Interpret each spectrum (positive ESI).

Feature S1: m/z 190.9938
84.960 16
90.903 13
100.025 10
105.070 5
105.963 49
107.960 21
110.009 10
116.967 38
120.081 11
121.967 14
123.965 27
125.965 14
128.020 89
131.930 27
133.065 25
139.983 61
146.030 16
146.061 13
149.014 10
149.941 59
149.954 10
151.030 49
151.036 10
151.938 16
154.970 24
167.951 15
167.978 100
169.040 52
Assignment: Likely inorganic or metal-containing ion. Estimated probability 0.80. RT 0.2 min.

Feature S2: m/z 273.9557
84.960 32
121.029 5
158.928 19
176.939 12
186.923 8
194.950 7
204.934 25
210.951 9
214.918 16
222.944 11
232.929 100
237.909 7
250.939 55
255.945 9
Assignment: Likely inorganic or metal-containing ion. Estimated probability 0.80. RT 0.3 min.

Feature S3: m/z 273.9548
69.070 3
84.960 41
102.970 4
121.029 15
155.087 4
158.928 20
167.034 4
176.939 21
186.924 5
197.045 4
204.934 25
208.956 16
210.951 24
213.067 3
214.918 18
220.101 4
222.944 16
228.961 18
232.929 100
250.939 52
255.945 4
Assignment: Likely inorganic or metal-containing ion. Estimated probability 0.80. RT 1.7 min.

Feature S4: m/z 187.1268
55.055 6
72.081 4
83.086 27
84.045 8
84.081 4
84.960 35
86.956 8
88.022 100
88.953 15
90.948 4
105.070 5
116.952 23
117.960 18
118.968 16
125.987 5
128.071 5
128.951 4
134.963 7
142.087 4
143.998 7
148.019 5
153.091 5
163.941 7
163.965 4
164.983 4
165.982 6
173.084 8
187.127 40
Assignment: Tentative composition C9H19N2S+. The call may need more than this one scan. Estimated probability 0.67. RT 3.3 min.
Ranked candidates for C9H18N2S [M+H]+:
- 3-cyclohexyl-1,1-dimethylthiourea, CN(C)C(=S)NC1CCCCC1, p=0.41
- something else, p=0.59
Annotated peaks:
- m/z 187.127 C9H19N2S+ (precursor)
- m/z 88.022 C3H6NS+ (C6H13N lost)
- m/z 83.086 C6H11+ (C3H8N2S lost)
- m/z 72.081 C4H10N+ (C5H9NS lost)
- m/z 55.055 C4H7+ (C5H12N2S lost)

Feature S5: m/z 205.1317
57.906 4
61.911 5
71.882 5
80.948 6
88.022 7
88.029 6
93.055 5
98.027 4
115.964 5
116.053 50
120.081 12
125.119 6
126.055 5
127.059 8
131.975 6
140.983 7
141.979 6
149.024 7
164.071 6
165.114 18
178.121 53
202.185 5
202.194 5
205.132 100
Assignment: The ion is C10H18N2NaO+. Another ion of the same compound would help confirm this. RT 2.9 min.

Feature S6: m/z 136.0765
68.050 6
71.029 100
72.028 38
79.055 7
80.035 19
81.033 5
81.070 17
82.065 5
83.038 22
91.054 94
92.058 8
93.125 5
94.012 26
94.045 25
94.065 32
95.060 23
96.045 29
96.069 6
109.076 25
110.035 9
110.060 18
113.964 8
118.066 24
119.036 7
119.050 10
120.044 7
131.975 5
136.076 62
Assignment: The ion is C8H10NO+. RT 3.2 min.

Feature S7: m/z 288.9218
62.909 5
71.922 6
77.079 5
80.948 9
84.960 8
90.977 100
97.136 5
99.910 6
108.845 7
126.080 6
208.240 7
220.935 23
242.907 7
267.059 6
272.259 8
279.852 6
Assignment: Likely inorganic or metal-containing ion. This scan alone may not settle the call. Estimated probability 0.78. RT 3.2 min.

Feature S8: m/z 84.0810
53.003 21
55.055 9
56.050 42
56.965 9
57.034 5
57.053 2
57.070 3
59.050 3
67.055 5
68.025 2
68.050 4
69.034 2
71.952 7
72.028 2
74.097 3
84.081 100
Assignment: The ion is C5H10N+. This scan alone may not settle the call. Estimated probability 0.97. RT 0.0 min.
Ranked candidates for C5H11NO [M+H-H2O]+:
- N-Butylformamide, CCCCNC=O, p=0.08
- Pentanamide, CCCCC(N)=O, p=0.04
- N-Isobutylformamide, CC(C)CNC=O, p=0.03
- Diethylformamide, CCN(C=O)CC, p=0.03
- something else, p=0.82
Annotated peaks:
- m/z 84.081 C5H10N+ (precursor)
- m/z 68.050 C4H6N+ (CH4 lost)
- m/z 67.055 C5H7+ (NH3 lost)
- m/z 57.070 C4H9+ (HCN lost)
- m/z 56.050 C3H6N+ (C2H4 lost)
- m/z 55.055 C4H7+ (CH3N lost)

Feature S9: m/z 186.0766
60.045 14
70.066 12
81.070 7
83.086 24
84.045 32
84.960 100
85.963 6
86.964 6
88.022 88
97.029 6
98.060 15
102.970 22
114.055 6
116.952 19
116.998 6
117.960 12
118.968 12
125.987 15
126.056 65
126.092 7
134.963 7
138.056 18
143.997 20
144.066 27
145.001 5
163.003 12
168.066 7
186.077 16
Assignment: The ion is C8H12NO4+. Another ion of the same compound would help confirm this. Much of the strong signal is not assigned to this ion. RT 3.4 min.

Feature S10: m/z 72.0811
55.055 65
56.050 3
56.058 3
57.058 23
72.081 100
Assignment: C4H10N+; most likely C4H9N as [M+H]+. No structure assigned. Estimated probability 0.87. RT 2.9 min.
Annotated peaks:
- m/z 72.081 C4H10N+ (precursor)
- m/z 56.050 C3H6N+ (CH4 lost)
- m/z 55.055 C4H7+ (NH3 lost)

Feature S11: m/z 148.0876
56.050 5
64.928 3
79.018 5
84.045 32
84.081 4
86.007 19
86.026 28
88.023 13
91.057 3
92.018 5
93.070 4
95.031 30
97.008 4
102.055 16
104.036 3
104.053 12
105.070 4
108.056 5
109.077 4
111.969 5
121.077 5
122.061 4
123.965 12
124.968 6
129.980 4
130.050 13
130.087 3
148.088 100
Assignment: Tentative composition C8H10N3+. The call may need more than this one scan. Much of the strong signal is not assigned to this ion. RT 3.7 min.

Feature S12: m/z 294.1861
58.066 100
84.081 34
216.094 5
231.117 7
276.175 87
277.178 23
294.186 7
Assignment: [M+H]+ of C20H23NO; best candidate, uncertain: E-10-Hydroxyamitriptyline, CN(C)CCC=C1c2ccccc2CC(O)c2ccccc21. Estimated probability 0.70. RT 3.4 min.
Ranked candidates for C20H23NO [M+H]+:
- E-10-Hydroxyamitriptyline, CN(C)CCC=C1c2ccccc2CC(O)c2ccccc21, p=0.70
- CN(C)CCCC1(O)c2ccccc2C=Cc2ccccc21, p=0.07
- something else, p=0.23
Annotated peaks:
- m/z 294.186 C20H24NO+ (precursor)
- m/z 276.175 C20H22N+ (H2O lost)
- m/z 231.117 C18H15+ (C2H9NO lost)
- m/z 84.081 C5H10N+
- m/z 58.066 C3H8N+

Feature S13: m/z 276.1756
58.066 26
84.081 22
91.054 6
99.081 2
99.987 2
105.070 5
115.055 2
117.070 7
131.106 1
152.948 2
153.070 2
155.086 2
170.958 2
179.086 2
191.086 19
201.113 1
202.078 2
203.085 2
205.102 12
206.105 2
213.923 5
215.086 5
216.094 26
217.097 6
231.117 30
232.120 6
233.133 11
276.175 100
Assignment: [M+H]+ of C20H21N, probably cyclobenzaprine, CN(C)CCC=C1c2ccccc2C=Cc2ccccc21. Class: Dibenzocycloheptenes. Estimated probability 0.73. RT 3.7 min.
Ranked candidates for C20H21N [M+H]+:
- cyclobenzaprine, CN(C)CCC=C1c2ccccc2C=Cc2ccccc21, p=0.73
- something else, p=0.27
Annotated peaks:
- m/z 276.175 C20H22N+ (precursor)
- m/z 233.133 C18H17+ (C2H5N lost)
- m/z 231.117 C18H15+ (C2H7N lost)
- m/z 216.094 C17H12+•
- m/z 205.102 C16H13+ (*C=C1c2ccccc2C=Cc2ccccc21)
- m/z 203.085 C16H11+ (*C=C1c2ccccc2C=Cc2ccccc21)
- m/z 191.086 C15H11+ (C5H11N lost)
- m/z 179.086 C14H11+ (C6H11N lost)
- m/z 155.086 C12H11+ (C8H11N lost)
- m/z 153.070 C12H9+ (C8H13N lost)
- m/z 117.070 C9H9+ (C11H13N lost)
- m/z 115.055 C9H7+ (C11H15N lost)
- m/z 105.070 C8H9+ (C12H13N lost)
- m/z 91.054 C7H7+ benzyl/tropylium
- m/z 84.081 C5H10N+ (C15H12 lost)
- m/z 58.066 C3H8N+ dimethyliminium

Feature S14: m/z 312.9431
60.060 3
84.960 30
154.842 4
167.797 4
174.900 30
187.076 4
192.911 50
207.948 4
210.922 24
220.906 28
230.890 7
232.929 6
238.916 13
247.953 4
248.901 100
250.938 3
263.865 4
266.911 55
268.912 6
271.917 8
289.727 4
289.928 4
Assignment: Likely inorganic or metal-containing ion. Estimated probability 0.80. RT 3.2 min.

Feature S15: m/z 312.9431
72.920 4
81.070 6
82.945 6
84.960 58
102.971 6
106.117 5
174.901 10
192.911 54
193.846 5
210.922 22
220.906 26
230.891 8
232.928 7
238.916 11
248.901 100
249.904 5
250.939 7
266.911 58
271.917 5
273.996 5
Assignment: Likely inorganic or metal-containing ion. Estimated probability 0.80. RT 2.6 min.

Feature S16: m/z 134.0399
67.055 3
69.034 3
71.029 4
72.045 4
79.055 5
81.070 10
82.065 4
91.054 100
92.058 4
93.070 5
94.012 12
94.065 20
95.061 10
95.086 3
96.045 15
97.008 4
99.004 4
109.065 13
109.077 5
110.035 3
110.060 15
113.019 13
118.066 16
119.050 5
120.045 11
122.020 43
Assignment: Formula: undetermined. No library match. RT 0.4 min.

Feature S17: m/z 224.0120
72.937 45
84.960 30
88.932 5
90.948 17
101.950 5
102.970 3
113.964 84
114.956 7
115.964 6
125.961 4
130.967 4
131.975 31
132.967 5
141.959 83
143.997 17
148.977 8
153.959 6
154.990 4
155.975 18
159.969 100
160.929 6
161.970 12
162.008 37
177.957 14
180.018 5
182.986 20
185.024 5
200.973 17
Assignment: Likely inorganic or metal-containing ion. Estimated probability 0.80. RT 2.4 min.

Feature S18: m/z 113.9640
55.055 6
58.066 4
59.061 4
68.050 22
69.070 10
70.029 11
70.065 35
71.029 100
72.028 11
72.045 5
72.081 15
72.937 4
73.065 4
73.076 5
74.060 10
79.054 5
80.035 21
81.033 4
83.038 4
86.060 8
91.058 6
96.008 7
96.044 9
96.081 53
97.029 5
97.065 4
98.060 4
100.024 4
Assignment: Formula: undetermined. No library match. RT 2.4 min.

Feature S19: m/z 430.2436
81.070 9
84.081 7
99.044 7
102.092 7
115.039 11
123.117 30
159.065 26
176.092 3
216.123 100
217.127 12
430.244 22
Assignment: [M+H]+ of C21H35NO8, probably COC(=O)CCC(=O)OCCN1C(C)(C)CC(OC(=O)CCC(=O)OC)CC1(C)C. Estimated probability 0.78. RT 2.6 min.
Ranked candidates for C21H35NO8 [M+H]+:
- COC(=O)CCC(=O)OCCN1C(C)(C)CC(OC(=O)CCC(=O)OC)CC1(C)C, p=0.78
- something else, p=0.22
Annotated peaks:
- m/z 430.244 C21H36NO8+ (precursor)
- m/z 216.123 C10H18NO4+
- m/z 159.065 C7H11O4+ (*CCOC(=O)CCC(=O)OC)
- m/z 123.117 C9H15+
- m/z 115.039 C5H7O3+ (*C(=O)CCC(=O)OC)
- m/z 102.092 C5H12NO+
- m/z 99.044 C5H7O2+
- m/z 84.081 C5H10N+ tetrahydropyridinium (piperidine type)
- m/z 81.070 C6H9+

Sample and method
MS platform: Q-Exactive
Run type: blank
Data set: assorted dataset
